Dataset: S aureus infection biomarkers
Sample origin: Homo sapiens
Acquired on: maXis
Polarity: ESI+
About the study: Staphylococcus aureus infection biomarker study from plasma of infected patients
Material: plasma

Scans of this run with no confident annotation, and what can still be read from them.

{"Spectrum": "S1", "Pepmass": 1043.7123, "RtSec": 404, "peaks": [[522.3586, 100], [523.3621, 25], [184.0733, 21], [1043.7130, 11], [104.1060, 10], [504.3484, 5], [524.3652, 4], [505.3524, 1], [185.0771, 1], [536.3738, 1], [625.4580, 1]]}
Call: Ion formula C52H105N2O14P2+; adduct and structure open. Some main peaks are unassigned, so the spectrum may be mixed.

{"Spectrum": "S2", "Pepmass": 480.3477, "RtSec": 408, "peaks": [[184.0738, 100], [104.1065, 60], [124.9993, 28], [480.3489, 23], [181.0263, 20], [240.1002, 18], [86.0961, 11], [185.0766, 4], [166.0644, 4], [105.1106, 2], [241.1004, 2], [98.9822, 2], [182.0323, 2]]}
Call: Assigned ions: 124.9993 C2H6O4P+, 104.1065 C5H14NO+. Ion formula C24H51NO6P+; adduct and structure open.

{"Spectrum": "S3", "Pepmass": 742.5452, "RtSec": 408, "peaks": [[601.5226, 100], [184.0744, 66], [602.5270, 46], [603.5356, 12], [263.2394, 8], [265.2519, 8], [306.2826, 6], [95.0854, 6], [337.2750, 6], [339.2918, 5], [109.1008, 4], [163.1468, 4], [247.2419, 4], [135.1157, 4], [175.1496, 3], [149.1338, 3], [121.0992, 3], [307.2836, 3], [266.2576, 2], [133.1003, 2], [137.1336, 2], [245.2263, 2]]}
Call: Fragments: 603.5356 C39H71O4+, 265.2519 C18H33O+, 95.0854 C7H11+. Ion formula C41H77NO8P+; adduct and structure open. Class: Glycerophospholipids. (p = 0.99)

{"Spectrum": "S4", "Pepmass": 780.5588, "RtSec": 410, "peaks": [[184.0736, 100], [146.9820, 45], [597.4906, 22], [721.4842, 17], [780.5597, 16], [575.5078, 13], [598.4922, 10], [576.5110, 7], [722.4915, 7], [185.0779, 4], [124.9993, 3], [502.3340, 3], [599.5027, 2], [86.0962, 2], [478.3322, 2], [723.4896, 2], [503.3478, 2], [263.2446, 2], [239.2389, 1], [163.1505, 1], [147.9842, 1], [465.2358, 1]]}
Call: Ion formula probably C42H80NNaO8P+. Class: Glycerophospholipids. (p = 0.62)

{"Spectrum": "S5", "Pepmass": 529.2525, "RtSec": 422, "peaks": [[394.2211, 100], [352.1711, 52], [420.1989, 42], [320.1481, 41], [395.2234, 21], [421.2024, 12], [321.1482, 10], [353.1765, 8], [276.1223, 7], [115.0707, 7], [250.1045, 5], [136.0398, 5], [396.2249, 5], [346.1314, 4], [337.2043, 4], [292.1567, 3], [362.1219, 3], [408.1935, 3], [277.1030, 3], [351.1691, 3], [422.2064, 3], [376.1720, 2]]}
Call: Main product ions: 276.1223 C15H18NO4+, 250.1045 C13H16NO4+. C32H34FN2O4+; most likely C32H33FN2O4 as [M+H]+. No structure assigned. Class: Pyrroles. (p = 0.89).
Candidates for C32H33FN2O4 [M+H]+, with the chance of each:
  COC(=O)CCCCn1c(-c2ccc(F)cc2)c(-c2ccccc2)c(C(=O)Nc2ccc(O)cc2)c1C(C)C (in silico) 11%
  COC(=O)CCCCn1c(-c2ccc(F)cc2)c(-c2ccccc2)c(C(=O)Nc2ccccc2O)c1C(C)C (in silico) 4%
  none of these 85%

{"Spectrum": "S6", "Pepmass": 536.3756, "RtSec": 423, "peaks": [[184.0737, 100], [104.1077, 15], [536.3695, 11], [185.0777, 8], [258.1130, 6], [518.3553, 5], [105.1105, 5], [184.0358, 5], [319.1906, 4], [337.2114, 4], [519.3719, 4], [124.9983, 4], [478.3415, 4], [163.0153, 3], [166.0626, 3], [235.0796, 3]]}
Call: Main product ions: 518.3553 C27H53NO6P+, 184.0358 C4H11NO5P+, 104.1077 C5H14NO+. A weak lead: LPC 19:1, C27H54NO7P, [M+H]+. (p = 0.53)

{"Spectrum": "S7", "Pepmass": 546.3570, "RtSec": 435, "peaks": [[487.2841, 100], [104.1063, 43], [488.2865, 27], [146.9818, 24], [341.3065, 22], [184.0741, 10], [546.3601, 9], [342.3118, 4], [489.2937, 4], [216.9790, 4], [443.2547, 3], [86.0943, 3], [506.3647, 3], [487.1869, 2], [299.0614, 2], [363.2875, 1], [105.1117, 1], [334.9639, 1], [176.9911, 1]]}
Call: A weak lead: LPC 18:0, C26H54NO7P, [M+Na]+.

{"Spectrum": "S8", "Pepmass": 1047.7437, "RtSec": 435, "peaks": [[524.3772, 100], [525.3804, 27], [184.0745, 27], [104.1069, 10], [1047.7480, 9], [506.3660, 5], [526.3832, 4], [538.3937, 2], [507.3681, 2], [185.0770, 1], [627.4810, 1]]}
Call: Ion formula C52H109N2O14P2+; adduct and structure open. Some main peaks are unassigned, so the spectrum may be mixed.

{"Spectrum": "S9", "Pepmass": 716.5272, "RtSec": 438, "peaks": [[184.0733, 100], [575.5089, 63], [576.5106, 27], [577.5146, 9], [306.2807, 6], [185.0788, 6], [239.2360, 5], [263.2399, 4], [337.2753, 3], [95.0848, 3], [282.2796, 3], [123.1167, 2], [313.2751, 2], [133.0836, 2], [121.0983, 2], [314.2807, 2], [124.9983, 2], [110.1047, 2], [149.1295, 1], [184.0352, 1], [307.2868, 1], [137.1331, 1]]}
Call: Ion formula probably C39H75NO8P+. This scan alone may not settle the call. (p = 0.65)

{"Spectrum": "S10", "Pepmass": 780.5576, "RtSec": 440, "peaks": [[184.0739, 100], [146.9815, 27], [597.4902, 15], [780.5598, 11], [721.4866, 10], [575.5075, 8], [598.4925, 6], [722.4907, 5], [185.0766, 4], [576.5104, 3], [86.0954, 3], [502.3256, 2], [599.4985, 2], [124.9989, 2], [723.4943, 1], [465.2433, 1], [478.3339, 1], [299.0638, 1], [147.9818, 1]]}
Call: Ion formula probably C42H80NNaO8P+. (p = 0.62)

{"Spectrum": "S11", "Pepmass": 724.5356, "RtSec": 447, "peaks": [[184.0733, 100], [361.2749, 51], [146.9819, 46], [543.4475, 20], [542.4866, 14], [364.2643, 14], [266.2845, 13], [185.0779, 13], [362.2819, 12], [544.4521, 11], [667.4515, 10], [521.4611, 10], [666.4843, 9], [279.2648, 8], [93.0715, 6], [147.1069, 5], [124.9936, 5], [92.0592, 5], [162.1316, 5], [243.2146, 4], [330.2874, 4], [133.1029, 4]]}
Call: Ion formula probably C41H75NO7P+. This scan alone may not settle the call. (p = 0.54)

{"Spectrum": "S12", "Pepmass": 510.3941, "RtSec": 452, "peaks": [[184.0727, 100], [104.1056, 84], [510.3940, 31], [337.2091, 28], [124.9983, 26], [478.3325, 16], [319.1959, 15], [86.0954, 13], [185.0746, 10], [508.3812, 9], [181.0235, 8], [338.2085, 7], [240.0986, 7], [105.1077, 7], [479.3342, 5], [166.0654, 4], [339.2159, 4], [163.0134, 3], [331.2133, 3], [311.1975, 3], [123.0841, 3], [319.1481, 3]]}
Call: Fragments: 337.2091 C16H34O5P+, 124.9983 C2H6O4P+, 104.1056 C5H14NO+, 86.0954 C5H12N+. C26H57NO6P+; most likely C26H56NO6P as [M+H]+. No structure assigned. (p = 0.99)

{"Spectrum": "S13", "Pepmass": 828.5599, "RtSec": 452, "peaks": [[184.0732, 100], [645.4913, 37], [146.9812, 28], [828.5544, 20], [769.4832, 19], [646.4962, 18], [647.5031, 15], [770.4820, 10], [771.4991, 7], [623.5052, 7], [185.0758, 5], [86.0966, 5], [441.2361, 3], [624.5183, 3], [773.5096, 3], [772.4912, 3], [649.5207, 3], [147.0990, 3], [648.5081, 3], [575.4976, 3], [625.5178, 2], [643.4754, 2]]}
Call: Assigned ions: 146.9812 C2H5NaO4P+, 86.0966 C5H12N+. Ion formula probably C46H80NNaO8P+. Class: Glycerophospholipids. (p = 0.89)

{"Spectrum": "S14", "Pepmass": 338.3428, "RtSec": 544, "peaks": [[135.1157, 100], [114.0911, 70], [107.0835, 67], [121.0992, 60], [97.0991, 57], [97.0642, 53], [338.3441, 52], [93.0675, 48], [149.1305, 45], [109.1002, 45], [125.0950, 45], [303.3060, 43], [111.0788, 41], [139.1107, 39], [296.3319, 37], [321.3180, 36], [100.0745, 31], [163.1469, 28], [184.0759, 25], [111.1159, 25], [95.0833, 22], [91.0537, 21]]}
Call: C22H44NO+; most likely C22H43NO as [M+H]+. No structure assigned. Class: Fatty Acyls. (p = 0.96)

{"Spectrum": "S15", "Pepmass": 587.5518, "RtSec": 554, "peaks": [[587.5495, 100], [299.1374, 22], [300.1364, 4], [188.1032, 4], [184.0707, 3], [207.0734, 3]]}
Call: Ion formula C36H72N2NaO2+; adduct and structure open. This ion alone may not settle the call.

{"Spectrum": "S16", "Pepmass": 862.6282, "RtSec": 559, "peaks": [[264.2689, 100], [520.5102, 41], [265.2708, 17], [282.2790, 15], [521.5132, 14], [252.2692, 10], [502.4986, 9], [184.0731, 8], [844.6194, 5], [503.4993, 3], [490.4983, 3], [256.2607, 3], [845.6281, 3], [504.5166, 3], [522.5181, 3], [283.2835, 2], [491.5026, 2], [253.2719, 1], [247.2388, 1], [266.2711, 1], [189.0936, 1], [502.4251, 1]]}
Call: Main product ions: 520.5102 C34H66NO2+, 282.2790 C18H36NO+, 264.2689 C18H34N+. A weak lead: Hex2Cer 34:1;O2, C46H87NO13, [M+H]+. (p = 0.62)

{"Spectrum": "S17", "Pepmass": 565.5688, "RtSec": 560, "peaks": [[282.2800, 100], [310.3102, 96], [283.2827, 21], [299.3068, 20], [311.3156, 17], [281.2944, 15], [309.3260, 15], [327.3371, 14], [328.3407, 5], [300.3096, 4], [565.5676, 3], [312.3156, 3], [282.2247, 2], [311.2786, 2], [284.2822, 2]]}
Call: Tentatively N-[2-(hexadecanoylamino)ethyl]octadecanamide, CCCCCCCCCCCCCCCCCC(=O)NCCNC(=O)CCCCCCCCCCCCCCC or a related isomer (C36H72N2O2, [M+H]+). This scan alone may not settle the call. (p = 0.69).
Candidates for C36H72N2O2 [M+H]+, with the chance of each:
  N-[2-(hexadecanoylamino)ethyl]octadecanamide, CCCCCCCCCCCCCCCCCC(=O)NCCNC(=O)CCCCCCCCCCCCCCC 69%
  none of these 31%

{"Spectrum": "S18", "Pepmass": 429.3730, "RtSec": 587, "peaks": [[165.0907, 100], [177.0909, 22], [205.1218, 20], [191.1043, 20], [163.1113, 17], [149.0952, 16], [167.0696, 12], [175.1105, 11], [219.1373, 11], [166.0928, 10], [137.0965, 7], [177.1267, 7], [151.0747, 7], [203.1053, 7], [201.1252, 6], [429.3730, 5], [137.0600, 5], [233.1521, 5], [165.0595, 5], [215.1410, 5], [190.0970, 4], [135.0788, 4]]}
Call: Fragment formulas: 177.0909 C11H13O2+, 165.0907 C10H13O2+. Ion formula probably C29H49O2+. (p = 0.58).
Candidates, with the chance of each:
  Cc1c(C)c2c(c(C)c1O)C=CC(C)(CCCC(C)CCCC(C)CCCC(C)C)O2 as [M+H]+ 30%
  Tocopherylquinone, CC1=C(C)C(=O)C(CCC(C)(O)CCCC(C)CCCC(C)CCCC(C)C)=C(C)C1=O as [M+H-H2O]+ 7%
  none of these 63%

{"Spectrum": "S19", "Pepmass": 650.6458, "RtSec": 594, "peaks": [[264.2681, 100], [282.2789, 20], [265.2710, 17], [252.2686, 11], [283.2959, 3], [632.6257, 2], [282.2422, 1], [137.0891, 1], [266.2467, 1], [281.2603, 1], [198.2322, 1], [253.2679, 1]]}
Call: Peaks explained: 282.2789 C18H36NO+, 264.2681 C18H34N+, 252.2686 C17H34N+. A weak lead: Cer 42:1;O2, C42H83NO3, [M+H]+. (p = 0.59)

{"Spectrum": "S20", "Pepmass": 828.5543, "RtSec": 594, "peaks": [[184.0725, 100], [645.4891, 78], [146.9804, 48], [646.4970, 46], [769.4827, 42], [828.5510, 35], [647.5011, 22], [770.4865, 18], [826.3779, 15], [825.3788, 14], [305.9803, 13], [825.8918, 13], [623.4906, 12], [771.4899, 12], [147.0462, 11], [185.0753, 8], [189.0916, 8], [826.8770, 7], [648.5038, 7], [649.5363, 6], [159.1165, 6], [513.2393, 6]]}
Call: Assigned ions: 189.0916 C12H13O2+, 159.1165 C12H15+, 146.9804 C2H5NaO4P+. Ion formula probably C46H80NNaO8P+.

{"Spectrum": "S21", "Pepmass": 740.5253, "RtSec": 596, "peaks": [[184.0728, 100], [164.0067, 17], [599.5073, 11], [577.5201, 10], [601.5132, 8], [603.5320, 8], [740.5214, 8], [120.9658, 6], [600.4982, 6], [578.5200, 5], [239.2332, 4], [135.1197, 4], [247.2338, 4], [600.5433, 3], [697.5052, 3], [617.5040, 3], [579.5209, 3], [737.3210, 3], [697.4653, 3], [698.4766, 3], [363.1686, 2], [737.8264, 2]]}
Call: Assigned ions: 603.5320 C39H71O4+, 600.4982 C38H66NO4+, 577.5201 C37H69O4+. Ion formula probably C41H75NO8P+. Class: Glycerophospholipids. (p = 0.89)

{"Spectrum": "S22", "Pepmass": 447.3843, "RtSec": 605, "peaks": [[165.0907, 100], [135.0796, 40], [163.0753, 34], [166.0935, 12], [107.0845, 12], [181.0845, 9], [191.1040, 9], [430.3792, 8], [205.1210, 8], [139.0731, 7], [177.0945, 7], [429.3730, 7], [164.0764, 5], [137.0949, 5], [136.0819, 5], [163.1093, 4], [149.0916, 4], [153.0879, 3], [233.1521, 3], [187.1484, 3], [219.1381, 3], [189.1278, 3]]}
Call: Fragment formulas: 165.0907 C10H13O2+, 163.0753 C10H11O2+, 135.0796 C9H11O+, 107.0845 C8H11+. C29H51O3+; most likely C29H50O3 as [M+H]+. No structure assigned. Class: Prenol lipids. (p = 0.84).
Candidates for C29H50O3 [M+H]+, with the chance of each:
  Tocopherylquinone, CC1=C(C)C(=O)C(CCC(C)(O)CCCC(C)CCCC(C)CCCC(C)C)=C(C)C1=O 50%
  CC1=C(C)C(=O)C2(CCC(C)CCCC(C)CCCC(C)CCCC(C)C)OC2(C)C1=O 6%
  CC1=C(C)C2=C(CCC(C)(CCCC(C)CCCC(C)CCCC(C)C)O2)C(C)(O)C1=O 6%
  Cc1c(O)c(C)c2c(c1CO)OC(C)(CCCC(C)CCCC(C)CCCC(C)C)CC2 5%
  CC1=C(C)C(C)(O)C(=O)C2=C1OC(C)(CCCC(C)CCCC(C)CCCC(C)C)CC2 4%
  none of these 29%
